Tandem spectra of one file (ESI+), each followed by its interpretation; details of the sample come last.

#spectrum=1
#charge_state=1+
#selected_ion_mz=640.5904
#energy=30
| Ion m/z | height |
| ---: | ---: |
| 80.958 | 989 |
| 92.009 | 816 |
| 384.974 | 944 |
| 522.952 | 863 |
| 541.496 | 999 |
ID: Tentative composition C39H78NO5+. Much of the strong signal is not assigned to this ion. tR 420 s.

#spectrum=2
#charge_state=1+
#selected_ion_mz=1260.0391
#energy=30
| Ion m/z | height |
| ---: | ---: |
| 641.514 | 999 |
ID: Composition C78H140NaO10+; not identified further. Another ion of the same compound would help confirm this. Much of the strong signal is not assigned to this ion. tR 393 s.

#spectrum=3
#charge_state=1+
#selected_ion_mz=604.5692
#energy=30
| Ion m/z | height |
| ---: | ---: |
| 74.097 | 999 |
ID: Low-mass fragments fit 74.097 C4H12N+. Candidate ion formulas, none certain: C39H74NO3+ (63% of fragment height). The first would be C39H73NO3 as [M+H]+. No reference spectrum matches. tR 414 s.

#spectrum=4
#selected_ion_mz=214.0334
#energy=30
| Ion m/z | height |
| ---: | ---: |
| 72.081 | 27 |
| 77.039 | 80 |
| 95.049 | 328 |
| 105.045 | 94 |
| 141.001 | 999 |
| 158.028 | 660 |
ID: Formula: undetermined. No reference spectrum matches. The spectrum may be mixed. tR 406 s.

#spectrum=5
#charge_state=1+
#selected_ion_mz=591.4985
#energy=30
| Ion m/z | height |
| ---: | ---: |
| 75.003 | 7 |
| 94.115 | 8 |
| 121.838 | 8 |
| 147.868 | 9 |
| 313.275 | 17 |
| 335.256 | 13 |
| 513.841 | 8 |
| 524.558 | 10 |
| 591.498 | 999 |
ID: Composition C35H68NaO5+; not identified further. Another ion of the same compound would help confirm this. tR 416 s.

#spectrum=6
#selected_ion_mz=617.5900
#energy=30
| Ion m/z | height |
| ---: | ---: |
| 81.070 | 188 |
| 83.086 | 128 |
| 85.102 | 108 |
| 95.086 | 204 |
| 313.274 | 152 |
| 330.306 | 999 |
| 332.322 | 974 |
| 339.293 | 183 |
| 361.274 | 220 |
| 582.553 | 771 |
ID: Losses from the precursor: H2O + NH3 to 582.553. Low-mass fragments fit 95.086 C7H11+, 85.102 C6H13+, 83.086 C6H11+, 81.070 C6H9+. Formula: undetermined. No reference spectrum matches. The spectrum may be mixed. tR 420 s.

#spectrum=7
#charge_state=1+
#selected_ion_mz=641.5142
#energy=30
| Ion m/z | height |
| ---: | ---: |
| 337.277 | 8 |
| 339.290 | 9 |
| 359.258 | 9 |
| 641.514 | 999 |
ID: Ion C39H70NaO5+, likely [M+Na]+ of C39H70O5; structure open. Class: Glycerolipids. tR 392 s.
Fragment ions: m/z 339.290 C21H39O3+; m/z 359.258 C21H36NaO3+; m/z 641.514 C39H70NaO5+ (precursor)

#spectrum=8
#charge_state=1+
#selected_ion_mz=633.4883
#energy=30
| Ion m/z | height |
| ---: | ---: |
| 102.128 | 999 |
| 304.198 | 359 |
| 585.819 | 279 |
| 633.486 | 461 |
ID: Composition C37H70KO5+; not identified further. Another ion of the same compound would help confirm this. Much of the strong signal is not assigned to this ion. tR 420 s.

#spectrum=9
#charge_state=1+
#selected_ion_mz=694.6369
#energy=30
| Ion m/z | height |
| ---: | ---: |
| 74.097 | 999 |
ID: Tentative composition C43H84NO5+. A better scan would help confirm this. tR 425 s.
Fragment ions: m/z 74.097 C4H12N+

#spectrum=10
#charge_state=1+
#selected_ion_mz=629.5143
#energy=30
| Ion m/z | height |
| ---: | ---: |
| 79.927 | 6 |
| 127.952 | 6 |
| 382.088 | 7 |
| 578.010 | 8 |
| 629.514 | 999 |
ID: Composition C38H70NaO5+; not identified further. A better scan would help confirm this. tR 406 s.

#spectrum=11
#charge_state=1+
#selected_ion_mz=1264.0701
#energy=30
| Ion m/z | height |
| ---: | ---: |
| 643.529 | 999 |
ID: Tentative composition C78H144NaO10+. Another ion of the same compound would help confirm this. Much of the strong signal is not assigned to this ion. tR 424 s.

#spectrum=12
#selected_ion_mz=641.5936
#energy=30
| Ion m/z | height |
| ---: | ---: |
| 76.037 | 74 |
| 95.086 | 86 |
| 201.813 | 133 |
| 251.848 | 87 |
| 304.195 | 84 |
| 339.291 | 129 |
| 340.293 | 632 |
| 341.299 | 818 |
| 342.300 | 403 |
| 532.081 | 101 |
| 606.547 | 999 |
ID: Composition C39H78NO5+; not identified further. What was isolated is the M+1 isotope of that ion. tR 423 s.

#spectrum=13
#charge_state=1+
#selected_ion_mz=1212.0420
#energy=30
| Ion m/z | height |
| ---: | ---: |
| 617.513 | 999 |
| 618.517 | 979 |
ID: Tentative composition C74H140NaO10+. Another ion of the same compound would help confirm this. Much of the strong signal is not assigned to this ion. tR 421 s.

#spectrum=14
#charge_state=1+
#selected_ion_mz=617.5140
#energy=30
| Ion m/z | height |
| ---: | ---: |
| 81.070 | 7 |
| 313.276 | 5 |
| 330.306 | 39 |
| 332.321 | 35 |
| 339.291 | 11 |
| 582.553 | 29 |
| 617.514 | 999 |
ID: Tentative composition C37H70NaO5+. tR 422 s.

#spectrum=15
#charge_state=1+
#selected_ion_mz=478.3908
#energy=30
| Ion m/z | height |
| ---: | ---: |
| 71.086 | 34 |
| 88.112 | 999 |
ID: Tentative composition C29H52NO4+. tR 423 s.
Fragment ions: m/z 88.112 C5H14N+

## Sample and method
MS platform: Thermo Q Exactive Plus Orbitrap
Method: CSH, positive mode
Run type: pooled QC
Sample metadata: material: Jejunum
Dataset: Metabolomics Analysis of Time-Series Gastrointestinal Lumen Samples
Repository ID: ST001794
